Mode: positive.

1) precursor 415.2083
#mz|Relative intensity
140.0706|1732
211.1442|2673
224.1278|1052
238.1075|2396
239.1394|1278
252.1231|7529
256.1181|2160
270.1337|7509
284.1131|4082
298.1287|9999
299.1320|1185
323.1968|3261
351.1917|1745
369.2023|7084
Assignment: C19H31N2O8+; most likely C19H30N2O8 as [M+H]+. No structure assigned. It comes off at 3.4 min.
Peak formulas, by exact mass: 140.0706 = C7H10NO2+; 211.1442 = C11H19N2O2+; 224.1278 = C12H18NO3+; 238.1075 = C12H16NO4+; 239.1394 = C12H19N2O3+; 252.1231 = C13H18NO4+; 256.1181 = C12H18NO5+; 270.1337 = C13H20NO5+; 284.1131 = C13H18NO6+; 298.1287 = C14H20NO6+; 323.1968 = C17H27N2O4+ loss of C2H4O4; 351.1917 = C18H27N2O5+ loss of CH2O2 + H2O; 369.2023 = C18H29N2O6+ loss of CH2O2

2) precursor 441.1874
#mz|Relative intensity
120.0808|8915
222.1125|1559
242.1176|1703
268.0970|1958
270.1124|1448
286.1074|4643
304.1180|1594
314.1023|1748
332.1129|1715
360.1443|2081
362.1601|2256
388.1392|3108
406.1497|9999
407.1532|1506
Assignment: Tentative composition C20H29N2O9+. It comes off at 3.0 min.
Peak formulas, by exact mass: 120.0808 = C8H10N+; 222.1125 = C12H16NO3+; 242.1176 = C15H16NO2+; 304.1180 = C16H18NO5+; 314.1023 = C17H16NO5+; 332.1129 = C17H18NO6+; 360.1443 = C19H22NO6+ loss of CH7NO3; 362.1601 = C19H24NO6+ loss of CH5NO3; 388.1392 = C20H22NO7+ loss of 2 H2O + NH3; 406.1497 = C20H24NO8+ loss of H2O + NH3

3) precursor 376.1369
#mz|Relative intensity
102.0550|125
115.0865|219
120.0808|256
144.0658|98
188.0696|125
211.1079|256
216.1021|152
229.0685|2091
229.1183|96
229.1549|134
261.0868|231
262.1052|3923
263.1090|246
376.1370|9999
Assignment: Tentative composition C17H23NNaO7+. It comes off at 3.0 min.
Peak formulas, by exact mass: 120.0808 = C8H10N+; 229.0685 = C8H14NaO6+; 262.1052 = C12H17NNaO4+; 376.1370 = C17H23NNaO7+ (precursor)

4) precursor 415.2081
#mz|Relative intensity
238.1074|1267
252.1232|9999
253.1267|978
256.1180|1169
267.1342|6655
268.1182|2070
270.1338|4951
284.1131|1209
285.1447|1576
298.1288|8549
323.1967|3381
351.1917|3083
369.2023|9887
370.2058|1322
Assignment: C19H31N2O8+; most likely C19H30N2O8 as [M+H]+. No structure assigned. It comes off at 3.5 min.
Peak formulas, by exact mass: 238.1074 = C12H16NO4+; 252.1232 = C13H18NO4+; 256.1180 = C12H18NO5+; 267.1342 = C13H19N2O4+; 268.1182 = C13H18NO5+; 270.1338 = C13H20NO5+; 284.1131 = C13H18NO6+; 285.1447 = C13H21N2O5+; 298.1288 = C14H20NO6+; 323.1967 = C17H27N2O4+ loss of C2H4O4; 351.1917 = C18H27N2O5+ loss of CH2O2 + H2O; 369.2023 = C18H29N2O6+ loss of CH2O2

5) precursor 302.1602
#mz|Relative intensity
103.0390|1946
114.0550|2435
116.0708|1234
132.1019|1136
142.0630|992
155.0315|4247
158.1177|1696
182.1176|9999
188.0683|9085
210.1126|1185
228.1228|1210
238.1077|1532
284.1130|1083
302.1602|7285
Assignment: C14H24NO6+; most likely C14H23NO6 as [M+H]+. No structure assigned. It comes off at 3.0 min.
Peak formulas, by exact mass: 103.0390 = C4H7O3+; 114.0550 = C5H8NO2+; 116.0708 = C5H10NO2+; 132.1019 = C6H14NO2+; 158.1177 = C8H16NO2+; 182.1176 = C10H16NO2+; 210.1126 = C11H16NO3+ loss of C3H8O3; 228.1228 = C11H18NO4+ loss of C3H6O2; 238.1077 = C12H16NO4+ loss of C2H8O2; 302.1602 = C14H24NO6+ (precursor)
Candidates for C14H23NO6 [M+H]+, with the chance of each: COC(=O)C1CC(C(=O)O)OC1C(CC(C)C)NC(C)=O: 0.20; CC(O)C(O)(C(=O)OC1=CCN2CCC(O)C12)C(C)(C)O: 0.05; not listed: 0.75

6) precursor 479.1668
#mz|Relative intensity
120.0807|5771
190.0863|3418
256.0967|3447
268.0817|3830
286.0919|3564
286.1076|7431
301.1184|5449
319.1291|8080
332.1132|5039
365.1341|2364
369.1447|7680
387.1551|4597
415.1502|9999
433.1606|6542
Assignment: Tentative composition C22H27N2O10+. It comes off at 3.0 min.
Peak formulas, by exact mass: 120.0807 = C8H10N+; 190.0863 = C11H12NO2+; 256.0967 = C15H14NO3+; 268.0817 = C12H14NO6+; 286.0919 = C12H16NO7+; 286.1076 = C16H16NO4+; 301.1184 = C16H17N2O4+; 319.1291 = C16H19N2O5+; 332.1132 = C17H18NO6+; 365.1341 = C17H21N2O7+; 369.1447 = C20H21N2O5+; 387.1551 = C20H23N2O6+ loss of C2H4O4; 415.1502 = C21H23N2O7+ loss of CH2O2 + H2O; 433.1606 = C21H25N2O8+ loss of CH2O2

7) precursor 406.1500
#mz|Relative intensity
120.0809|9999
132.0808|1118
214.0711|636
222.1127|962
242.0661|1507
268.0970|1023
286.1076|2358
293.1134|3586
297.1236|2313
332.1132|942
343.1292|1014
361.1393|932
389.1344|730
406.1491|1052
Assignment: Tentative composition C20H24NO8+. It comes off at 3.0 min.
Peak formulas, by exact mass: 120.0809 = C8H10N+; 132.0808 = C9H10N+; 214.0711 = C9H12NO5+; 222.1127 = C12H16NO3+; 242.0661 = C10H12NO6+; 268.0970 = C16H14NO3+; 286.1076 = C16H16NO4+; 332.1132 = C17H18NO6+ loss of C3H6O2; 406.1491 = C20H24NO8+ (precursor)

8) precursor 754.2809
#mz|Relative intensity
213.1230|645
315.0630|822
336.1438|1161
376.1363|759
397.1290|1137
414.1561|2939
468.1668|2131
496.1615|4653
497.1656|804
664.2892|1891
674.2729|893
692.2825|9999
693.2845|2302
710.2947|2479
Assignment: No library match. Tentative formulas, best first: C38H48N3O9S2+ (100% of fragment height). It comes off at 3.1 min.

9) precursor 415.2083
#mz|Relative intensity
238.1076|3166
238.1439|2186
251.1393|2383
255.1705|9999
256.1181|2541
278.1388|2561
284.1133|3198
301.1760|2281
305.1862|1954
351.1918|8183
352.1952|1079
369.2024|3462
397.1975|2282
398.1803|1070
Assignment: C19H31N2O8+; most likely C19H30N2O8 as [M+H]+. No structure assigned. It comes off at 3.3 min.
Peak formulas, by exact mass: 238.1076 = C12H16NO4+; 238.1439 = C13H20NO3+; 251.1393 = C13H19N2O3+; 255.1705 = C13H23N2O3+; 256.1181 = C12H18NO5+; 278.1388 = C15H20NO4+; 284.1133 = C13H18NO6+; 301.1760 = C14H25N2O5+; 305.1862 = C17H25N2O3+; 351.1918 = C18H27N2O5+ loss of CH2O2 + H2O; 369.2024 = C18H29N2O6+ loss of CH2O2; 397.1975 = C19H29N2O7+ loss of H2O; 398.1803 = C19H28NO8+ loss of NH3

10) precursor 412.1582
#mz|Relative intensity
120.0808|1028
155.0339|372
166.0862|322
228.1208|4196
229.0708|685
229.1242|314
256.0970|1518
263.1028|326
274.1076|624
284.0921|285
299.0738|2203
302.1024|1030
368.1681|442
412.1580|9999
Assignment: C17H27NNaO9+; most likely C17H27NO9 as [M+Na]+. No structure assigned. Likely class: Carboxylic acids and derivatives. Another ion of the same compound would help confirm this. It comes off at 2.9 min.
Peak formulas, by exact mass: 120.0808 = C8H10N+; 155.0339 = C7H7O4+; 166.0862 = C9H12NO2+; 228.1208 = C9H19NNaO4+; 229.0708 = C10H13O6+; 256.0970 = C15H14NO3+; 274.1076 = C15H16NO4+; 284.0921 = C16H14NO4+; 299.0738 = C11H16NaO8+; 302.1024 = C16H16NO5+; 368.1681 = C16H27NNaO7+ loss of CO2; 412.1580 = C17H27NNaO9+ (precursor)

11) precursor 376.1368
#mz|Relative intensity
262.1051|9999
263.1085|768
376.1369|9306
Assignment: Tentative composition C17H23NNaO7+. It comes off at 2.9 min.
Peak formulas, by exact mass: 262.1051 = C12H17NNaO4+; 376.1369 = C17H23NNaO7+ (precursor)

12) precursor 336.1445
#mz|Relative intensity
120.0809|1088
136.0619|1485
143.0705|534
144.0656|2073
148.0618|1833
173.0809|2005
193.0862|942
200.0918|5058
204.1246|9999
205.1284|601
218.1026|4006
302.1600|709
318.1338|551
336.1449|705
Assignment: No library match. Formula: undetermined. Fragments with one fitting formula: 148.0618 C6H6N5+, 144.0656 C6H10NO3+, 143.0705 C7H11O3+, 136.0619 C5H6N5+, 120.0809 C8H10N+. It comes off at 2.8 min.

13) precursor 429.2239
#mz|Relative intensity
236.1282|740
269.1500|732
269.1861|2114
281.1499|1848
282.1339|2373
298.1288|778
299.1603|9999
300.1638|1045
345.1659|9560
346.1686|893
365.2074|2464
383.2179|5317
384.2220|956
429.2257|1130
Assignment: C20H33N2O8+; most likely C20H32N2O8 as [M+H]+. No structure assigned. Likely class: Carboxylic acids and derivatives. It comes off at 3.4 min.
Peak formulas, by exact mass: 236.1282 = C13H18NO3+; 269.1500 = C13H21N2O4+; 269.1861 = C14H25N2O3+; 281.1499 = C14H21N2O4+; 282.1339 = C14H20NO5+; 298.1288 = C14H20NO6+; 299.1603 = C14H23N2O5+; 345.1659 = C15H25N2O7+ loss of C5H8O; 365.2074 = C19H29N2O5+ loss of CH2O2 + H2O; 383.2179 = C19H31N2O6+ loss of CH2O2; 429.2257 = C20H33N2O8+ (precursor)

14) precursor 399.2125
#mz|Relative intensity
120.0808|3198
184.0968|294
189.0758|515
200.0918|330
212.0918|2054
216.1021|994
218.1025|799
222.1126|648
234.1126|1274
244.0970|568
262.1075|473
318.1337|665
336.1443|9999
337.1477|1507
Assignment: Tentative composition C19H31N2O7+. It comes off at 2.9 min.
Peak formulas, by exact mass: 120.0808 = C8H10N+; 189.0758 = C8H13O5+; 212.0918 = C10H14NO4+; 216.1021 = C13H14NO2+; 218.1025 = C9H16NO5+; 222.1126 = C12H16NO3+; 234.1126 = C13H16NO3+; 318.1337 = C17H20NO5+ loss of C2H11NO2; 336.1443 = C17H22NO6+ loss of C2H9NO

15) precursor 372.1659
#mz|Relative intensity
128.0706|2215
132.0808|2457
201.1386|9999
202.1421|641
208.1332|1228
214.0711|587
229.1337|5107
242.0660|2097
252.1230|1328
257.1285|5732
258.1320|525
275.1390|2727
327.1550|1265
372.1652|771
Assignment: Composition C17H26NO8+; not identified further. A better scan would help confirm this. Much of the strong signal is not assigned to this ion. It comes off at 2.8 min.

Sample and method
Species: Actinobacteria bacterium OV320
Acquired on: Q Exactive
Method: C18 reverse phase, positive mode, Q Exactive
Strain: Actinobacteria bacterium OV320
Material: culture supernatant
Medium: R2A
Extract: methanol-water (1:1)
Study: Populus trees 153 microbial isolates
MassIVE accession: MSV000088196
